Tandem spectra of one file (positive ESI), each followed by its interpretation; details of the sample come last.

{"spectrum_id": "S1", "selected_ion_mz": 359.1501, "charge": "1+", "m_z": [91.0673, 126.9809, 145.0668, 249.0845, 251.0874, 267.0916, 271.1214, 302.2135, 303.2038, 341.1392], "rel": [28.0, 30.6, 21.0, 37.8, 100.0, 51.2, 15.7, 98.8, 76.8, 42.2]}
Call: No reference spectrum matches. No confident formula. Eluted at 300 s.

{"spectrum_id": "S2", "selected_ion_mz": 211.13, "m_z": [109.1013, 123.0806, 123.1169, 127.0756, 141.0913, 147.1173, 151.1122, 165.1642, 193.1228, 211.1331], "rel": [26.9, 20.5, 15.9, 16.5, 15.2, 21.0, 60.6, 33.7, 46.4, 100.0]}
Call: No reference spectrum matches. No confident formula. Fragments with one fitting formula: 141.0913 C8H13O2+. Eluted at 362 s.

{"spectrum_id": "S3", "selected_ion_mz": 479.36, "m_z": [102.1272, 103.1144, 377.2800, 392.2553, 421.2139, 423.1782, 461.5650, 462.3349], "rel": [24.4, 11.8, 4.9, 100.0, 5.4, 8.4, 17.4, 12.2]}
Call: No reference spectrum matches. No confident formula. Fragments with one fitting formula: 102.1272 C6H16N+. Eluted at 381 s.

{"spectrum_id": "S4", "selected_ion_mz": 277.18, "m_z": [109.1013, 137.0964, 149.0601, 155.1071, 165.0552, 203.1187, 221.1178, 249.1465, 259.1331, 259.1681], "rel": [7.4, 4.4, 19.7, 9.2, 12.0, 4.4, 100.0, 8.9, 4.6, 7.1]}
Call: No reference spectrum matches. No confident formula. Fragments with one fitting formula: 155.1071 C9H15O2+, 109.1013 C8H13+. Eluted at 411 s.

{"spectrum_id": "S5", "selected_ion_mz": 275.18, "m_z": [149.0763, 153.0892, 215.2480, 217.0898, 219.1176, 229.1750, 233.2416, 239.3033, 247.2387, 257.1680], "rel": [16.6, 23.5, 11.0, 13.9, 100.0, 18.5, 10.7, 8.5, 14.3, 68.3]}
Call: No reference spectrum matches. No confident formula. Eluted at 428 s.

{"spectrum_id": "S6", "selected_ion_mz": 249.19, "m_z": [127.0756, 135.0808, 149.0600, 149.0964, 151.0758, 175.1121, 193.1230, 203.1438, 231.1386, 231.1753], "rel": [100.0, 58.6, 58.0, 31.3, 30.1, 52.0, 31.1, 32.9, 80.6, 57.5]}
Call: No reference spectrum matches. No confident formula. Eluted at 436 s.

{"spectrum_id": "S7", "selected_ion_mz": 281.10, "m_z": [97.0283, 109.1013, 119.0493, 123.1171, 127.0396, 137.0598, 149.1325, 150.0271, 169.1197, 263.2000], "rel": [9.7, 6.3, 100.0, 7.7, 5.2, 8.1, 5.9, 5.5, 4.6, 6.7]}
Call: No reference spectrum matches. No confident formula. Fragments with one fitting formula: 127.0396 C6H7O3+, 123.1171 C9H15+, 109.1013 C8H13+. Eluted at 451 s.

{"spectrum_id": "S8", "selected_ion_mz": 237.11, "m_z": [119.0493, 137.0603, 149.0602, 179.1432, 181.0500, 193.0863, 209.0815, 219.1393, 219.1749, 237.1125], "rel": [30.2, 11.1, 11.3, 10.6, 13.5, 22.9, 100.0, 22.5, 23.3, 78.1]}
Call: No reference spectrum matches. No confident formula. Eluted at 489 s.

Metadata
Organism or sample type: Homo sapiens
Instrument: LTQ Orbitrap Velos
Time: 36 h
Treatment: mock infection
Material: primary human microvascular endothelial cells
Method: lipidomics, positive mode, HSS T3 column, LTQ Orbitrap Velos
Extract: MPLEx chloroform phase (lipids)
Title: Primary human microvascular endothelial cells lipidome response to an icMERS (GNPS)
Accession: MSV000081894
